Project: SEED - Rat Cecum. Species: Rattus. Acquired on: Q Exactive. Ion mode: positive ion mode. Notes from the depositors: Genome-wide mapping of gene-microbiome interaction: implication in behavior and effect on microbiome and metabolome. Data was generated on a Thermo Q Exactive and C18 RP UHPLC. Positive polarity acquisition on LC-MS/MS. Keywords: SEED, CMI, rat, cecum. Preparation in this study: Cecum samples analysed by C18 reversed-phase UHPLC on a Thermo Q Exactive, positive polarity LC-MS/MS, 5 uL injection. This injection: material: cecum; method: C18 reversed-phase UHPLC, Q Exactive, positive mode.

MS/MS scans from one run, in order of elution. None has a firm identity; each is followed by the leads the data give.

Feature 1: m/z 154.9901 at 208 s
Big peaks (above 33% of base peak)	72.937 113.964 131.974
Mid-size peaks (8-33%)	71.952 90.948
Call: Reads as inorganic or metal-containing ion. Estimated probability 0.80.

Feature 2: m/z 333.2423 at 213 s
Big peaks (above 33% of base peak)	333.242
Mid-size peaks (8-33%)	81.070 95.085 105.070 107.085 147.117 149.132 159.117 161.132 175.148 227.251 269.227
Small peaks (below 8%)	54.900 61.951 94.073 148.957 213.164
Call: Ion C21H33O3+, likely [M+H]+ of C21H32O3; structure open. Estimated probability 0.89.
Peak formulas, by exact mass: 81.070 C6H9+; 95.085 C7H11+; 105.070 C8H9+; 107.085 C8H11+; 147.117 C11H15+; 149.132 C11H17+; 159.117 C12H15+; 161.132 C12H17+; 175.148 C13H19+; 213.164 C16H21+; 269.227 C20H29+ (CH2O2 + H2O lost); 333.242 C21H33O3+ (precursor)
Chance of each structure for C21H32O3 [M+H]+: 5beta-dihydrodeoxycorticosterone, CC12CCC(=O)CC1CCC1C2CCC2(C)C(C(=O)CO)CCC12 (0.29); CC1OC(=O)C23CCC4C(CCC5CC(O)CCC54C)C2CCC13 (0.07); CC12CCC3C(CCC4CC(OC=O)CCC43C)C1CCC2C=O (in silico) (0.03); none of these (0.61)

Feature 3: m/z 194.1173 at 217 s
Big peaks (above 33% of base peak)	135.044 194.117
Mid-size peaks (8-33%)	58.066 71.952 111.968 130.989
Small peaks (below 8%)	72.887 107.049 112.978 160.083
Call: Ion C11H16NO2+, likely [M]+ of C11H16NO2; structure open. Estimated probability 0.81.
Peak formulas, by exact mass: 58.066 C3H8N+; 135.044 C8H7O2+ (C3H9N lost); 194.117 C11H16NO2+ (precursor)
Chance of each structure for C11H16NO2 [M]+: (4-carboxyphenyl)methyl-trimethylazanium, C[N+](C)(C)Cc1ccc(C(=O)O)cc1 (0.48); (3-carboxyphenyl)methyl-trimethylazanium, C[N+](C)(C)Cc1cccc(C(=O)O)c1 (0.03); none of these (0.49)

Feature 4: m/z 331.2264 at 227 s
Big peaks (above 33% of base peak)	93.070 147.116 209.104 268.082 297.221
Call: Ion C21H31O3+, likely [M+H]+ of C21H30O3; structure open.

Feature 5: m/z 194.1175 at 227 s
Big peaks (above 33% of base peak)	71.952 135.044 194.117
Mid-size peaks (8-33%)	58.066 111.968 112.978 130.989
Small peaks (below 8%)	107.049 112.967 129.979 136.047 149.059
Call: Ion C11H16NO2+, likely [M]+ of C11H16NO2; structure open. Estimated probability 0.81.
Peak formulas, by exact mass: 58.066 C3H8N+; 107.049 C7H7O+ (C4H9NO lost); 135.044 C8H7O2+ (C3H9N lost); 194.117 C11H16NO2+ (precursor)
Chance of each structure for C11H16NO2 [M]+: (4-carboxyphenyl)methyl-trimethylazanium, C[N+](C)(C)Cc1ccc(C(=O)O)cc1 (0.48); (3-carboxyphenyl)methyl-trimethylazanium, C[N+](C)(C)Cc1cccc(C(=O)O)c1 (0.03); none of these (0.49)

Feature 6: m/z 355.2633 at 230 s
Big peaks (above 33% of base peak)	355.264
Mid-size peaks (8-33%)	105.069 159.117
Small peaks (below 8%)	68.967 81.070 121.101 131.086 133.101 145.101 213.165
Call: Tentatively CC(CCC(=O)O)C1CCC2C3CC(=O)C4CC(O)CCC4(C)C3CCC12C or a related isomer (C24H38O4, [M+H-2H2O]+). Class: Steroids and steroid derivatives. Estimated probability 0.62.
Peak formulas, by exact mass: 81.070 C6H9+; 105.069 C8H9+; 121.101 C9H13+; 131.086 C10H11+; 133.101 C10H13+; 145.101 C11H13+; 159.117 C12H15+; 355.264 C24H35O2+ (precursor)
Chance of each structure for C24H38O4 [M+H-2H2O]+: CC(CCC(=O)O)C1CCC2C3CC(=O)C4CC(O)CCC4(C)C3CCC12C (0.20); 7alpha-hydroxy-3-oxo-5beta-cholan-24-oate, CC(CCC(=O)O)C1CCC2C3C(O)CC4CC(=O)CCC4(C)C3CCC12C (0.05); COC(=O)CC(C)C1CCC2C3C(O)CC4CC(=O)CCC4(C)C3CCC12C (0.04); 12alpha-hydroxy-3-oxo-5beta-cholan-24-oate, CC(CCC(=O)O)C1CCC2C3CCC4CC(=O)CCC4(C)C3CC(O)C12C (0.03); none of these (0.68)

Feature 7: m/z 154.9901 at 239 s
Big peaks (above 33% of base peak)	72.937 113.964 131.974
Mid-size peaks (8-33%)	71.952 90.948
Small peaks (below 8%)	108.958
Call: Reads as inorganic or metal-containing ion. Estimated probability 0.80.

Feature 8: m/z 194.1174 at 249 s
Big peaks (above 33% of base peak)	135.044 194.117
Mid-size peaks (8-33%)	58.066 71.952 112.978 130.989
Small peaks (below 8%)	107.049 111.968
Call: Ion C11H16NO2+, likely [M]+ of C11H16NO2; structure open. Estimated probability 0.81.
Peak formulas, by exact mass: 58.066 C3H8N+; 135.044 C8H7O2+ (C3H9N lost); 194.117 C11H16NO2+ (precursor)
Chance of each structure for C11H16NO2 [M]+: (4-carboxyphenyl)methyl-trimethylazanium, C[N+](C)(C)Cc1ccc(C(=O)O)cc1 (0.48); (3-carboxyphenyl)methyl-trimethylazanium, C[N+](C)(C)Cc1cccc(C(=O)O)c1 (0.03); none of these (0.49)

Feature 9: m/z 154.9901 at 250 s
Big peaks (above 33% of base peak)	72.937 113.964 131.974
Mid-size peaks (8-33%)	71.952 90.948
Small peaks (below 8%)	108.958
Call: Reads as inorganic or metal-containing ion. Estimated probability 0.80.

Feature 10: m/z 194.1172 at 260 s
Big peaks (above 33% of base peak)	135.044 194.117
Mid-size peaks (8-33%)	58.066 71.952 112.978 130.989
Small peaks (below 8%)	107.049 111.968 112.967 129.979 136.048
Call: Ion C11H16NO2+, likely [M]+ of C11H16NO2; structure open. Estimated probability 0.81.
Peak formulas, by exact mass: 58.066 C3H8N+; 107.049 C7H7O+ (C4H9NO lost); 135.044 C8H7O2+ (C3H9N lost); 194.117 C11H16NO2+ (precursor)
Chance of each structure for C11H16NO2 [M]+: (4-carboxyphenyl)methyl-trimethylazanium, C[N+](C)(C)Cc1ccc(C(=O)O)cc1 (0.48); (3-carboxyphenyl)methyl-trimethylazanium, C[N+](C)(C)Cc1cccc(C(=O)O)c1 (0.03); none of these (0.49)

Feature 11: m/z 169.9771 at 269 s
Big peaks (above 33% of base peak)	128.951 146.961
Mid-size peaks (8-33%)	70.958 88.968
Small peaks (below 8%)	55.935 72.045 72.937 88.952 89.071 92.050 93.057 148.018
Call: Reads as inorganic or metal-containing ion. Estimated probability 0.80.

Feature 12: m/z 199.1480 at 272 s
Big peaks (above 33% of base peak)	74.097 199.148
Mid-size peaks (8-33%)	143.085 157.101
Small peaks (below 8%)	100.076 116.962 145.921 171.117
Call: Best ion formula, uncertain: C15H19+.

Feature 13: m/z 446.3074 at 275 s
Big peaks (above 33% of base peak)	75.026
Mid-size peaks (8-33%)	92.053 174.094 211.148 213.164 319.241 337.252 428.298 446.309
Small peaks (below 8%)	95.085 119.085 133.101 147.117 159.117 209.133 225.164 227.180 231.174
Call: Tentatively CSCCNC(=O)CCC(C)C1CCC2C3C(O)CC4CC(O)CCC4(C)C3CC(O)C12C (C27H47NO4S, [M+H-2H2O]+). Estimated probability 0.65.
Peak formulas, by exact mass: 75.026 C3H7S+; 92.053 C3H10NS+; 95.085 C7H11+; 119.085 C9H11+; 133.101 C10H13+; 147.117 C11H15+; 159.117 C12H15+; 174.094 C8H16NOS+; 209.133 C16H17+; 211.148 C16H19+; 213.164 C16H21+; 225.164 C17H21+; 227.180 C17H23+; 231.174 C16H23O+; 319.241 C24H31+; 337.252 C24H33O+; 428.298 C27H42NOS+ (H2O lost); 446.309 C27H44NO2S+ (precursor)
Chance of each structure for C27H47NO4S [M+H-2H2O]+: CSCCNC(=O)CCC(C)C1CCC2C3C(O)CC4CC(O)CCC4(C)C3CC(O)C12C (0.65); none of these (0.35)

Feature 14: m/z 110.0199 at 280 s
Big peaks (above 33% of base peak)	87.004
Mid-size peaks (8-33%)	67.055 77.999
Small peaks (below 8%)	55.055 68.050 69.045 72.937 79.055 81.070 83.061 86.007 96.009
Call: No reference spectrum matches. No formula scored well.

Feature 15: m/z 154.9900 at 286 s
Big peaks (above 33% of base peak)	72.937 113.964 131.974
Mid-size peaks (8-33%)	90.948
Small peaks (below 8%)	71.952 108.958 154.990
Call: Reads as inorganic or metal-containing ion. Estimated probability 0.80.

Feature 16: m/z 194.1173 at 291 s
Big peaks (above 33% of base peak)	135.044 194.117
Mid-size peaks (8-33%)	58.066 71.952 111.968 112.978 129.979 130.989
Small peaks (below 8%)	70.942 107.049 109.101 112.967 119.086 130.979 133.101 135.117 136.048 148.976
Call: Ion C11H16NO2+, likely [M]+ of C11H16NO2; structure open. Estimated probability 0.81.
Peak formulas, by exact mass: 58.066 C3H8N+; 107.049 C7H7O+ (C4H9NO lost); 133.101 C10H13+ (CH3NO2 lost); 135.044 C8H7O2+ (C3H9N lost); 194.117 C11H16NO2+ (precursor)
Chance of each structure for C11H16NO2 [M]+: (4-carboxyphenyl)methyl-trimethylazanium, C[N+](C)(C)Cc1ccc(C(=O)O)cc1 (0.48); (3-carboxyphenyl)methyl-trimethylazanium, C[N+](C)(C)Cc1cccc(C(=O)O)c1 (0.03); none of these (0.49)

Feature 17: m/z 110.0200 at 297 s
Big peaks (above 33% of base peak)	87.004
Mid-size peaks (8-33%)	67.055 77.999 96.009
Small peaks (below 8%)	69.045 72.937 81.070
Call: Reads as magnesium adduct ion (MgC2H4N3O+). This scan alone may not settle the call. Estimated probability 0.90.

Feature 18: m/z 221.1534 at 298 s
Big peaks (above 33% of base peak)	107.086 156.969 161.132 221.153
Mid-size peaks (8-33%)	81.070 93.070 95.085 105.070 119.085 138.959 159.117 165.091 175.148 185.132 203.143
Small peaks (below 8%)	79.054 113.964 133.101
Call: Ion C14H21O2+, likely [M+H]+ of C14H20O2; structure open. Estimated probability 0.90.
Peak formulas, by exact mass: 79.054 C6H7+; 81.070 C6H9+; 93.070 C7H9+; 95.085 C7H11+; 105.070 C8H9+; 107.086 C8H11+; 119.085 C9H11+; 133.101 C10H13+ (C4H8O2 lost); 159.117 C12H15+ (C2H6O2 lost); 161.132 C12H17+ (C2H4O2 lost); 165.091 C10H13O2+ (C4H8 lost); 175.148 C13H19+ (CH2O2 lost); 185.132 C14H17+ (2 H2O lost); 203.143 C14H19O+ (H2O lost); 221.153 C14H21O2+ (precursor)
Chance of each structure for C14H20O2 [M+H]+: C=C1CCCC2(C)CC3OC(=O)CC3CC12 (0.10); none of these (0.90)

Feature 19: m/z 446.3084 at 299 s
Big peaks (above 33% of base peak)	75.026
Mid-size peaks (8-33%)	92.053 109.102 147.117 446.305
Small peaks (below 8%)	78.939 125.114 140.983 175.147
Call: Best ion formula, uncertain: C27H44NO2S+. Another ion of the same compound would help confirm this. Estimated probability 0.63.
Peak formulas, by exact mass: 75.026 C3H7S+; 92.053 C3H10NS+; 109.102 C8H13+; 147.117 C11H15+; 175.147 C13H19+; 446.305 C27H44NO2S+ (precursor)

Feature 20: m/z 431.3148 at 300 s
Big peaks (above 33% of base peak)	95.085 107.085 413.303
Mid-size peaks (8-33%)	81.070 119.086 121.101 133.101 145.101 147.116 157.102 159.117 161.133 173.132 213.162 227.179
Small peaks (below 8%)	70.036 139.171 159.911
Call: Composition C27H43O4+; not identified further. Estimated probability 1.00.
Peak formulas, by exact mass: 81.070 C6H9+; 95.085 C7H11+; 107.085 C8H11+; 119.086 C9H11+; 121.101 C9H13+; 133.101 C10H13+; 145.101 C11H13+; 147.116 C11H15+; 157.102 C12H13+; 159.117 C12H15+; 161.133 C12H17+; 173.132 C13H17+; 227.179 C17H23+
Chance of each structure: CC(CCCC(C)(O)C(=O)O)C1CCC2C3C(O)CC4CC(O)CCC4(C)C3CC(O)C12C as [M+H-2H2O]+ (0.12); CC(=CCCC(C)C1CCC2C3C(O)CC4CC(O)CCC4(C)C3CC(O)C12C)C(=O)O as [M+H-H2O]+ (0.04); CC(CCC(O)C(C)C(=O)O)C1CCC2C3C(O)CC4CC(O)CCC4(C)C3CC(O)C12C as [M+H-2H2O]+ (0.03); none of these (0.81)

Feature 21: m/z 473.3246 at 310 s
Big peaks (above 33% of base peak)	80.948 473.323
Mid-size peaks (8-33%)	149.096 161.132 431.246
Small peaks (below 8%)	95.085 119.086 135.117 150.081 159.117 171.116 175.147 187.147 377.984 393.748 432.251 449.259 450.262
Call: Composition C29H45O5+; not identified further. This scan alone may not settle the call.

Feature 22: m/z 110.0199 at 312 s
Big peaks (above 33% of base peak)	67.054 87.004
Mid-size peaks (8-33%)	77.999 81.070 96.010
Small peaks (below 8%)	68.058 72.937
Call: Reads as magnesium adduct ion (MgC2H4N3O+). This scan alone may not settle the call. Estimated probability 0.90.

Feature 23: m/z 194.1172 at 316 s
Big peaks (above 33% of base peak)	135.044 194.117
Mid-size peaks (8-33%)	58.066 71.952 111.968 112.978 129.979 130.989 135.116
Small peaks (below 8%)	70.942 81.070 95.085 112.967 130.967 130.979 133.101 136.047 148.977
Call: Ion C11H16NO2+, likely [M]+ of C11H16NO2; structure open.

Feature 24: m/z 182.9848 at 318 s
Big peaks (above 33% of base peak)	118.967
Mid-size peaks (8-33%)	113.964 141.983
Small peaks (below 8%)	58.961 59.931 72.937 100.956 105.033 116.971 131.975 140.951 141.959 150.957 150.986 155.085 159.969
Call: Reads as inorganic or metal-containing ion. Estimated probability 0.80.

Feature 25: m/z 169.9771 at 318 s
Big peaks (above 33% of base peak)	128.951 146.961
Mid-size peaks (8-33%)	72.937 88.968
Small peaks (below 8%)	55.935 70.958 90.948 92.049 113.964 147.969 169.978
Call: Reads as inorganic or metal-containing ion. Estimated probability 0.80.
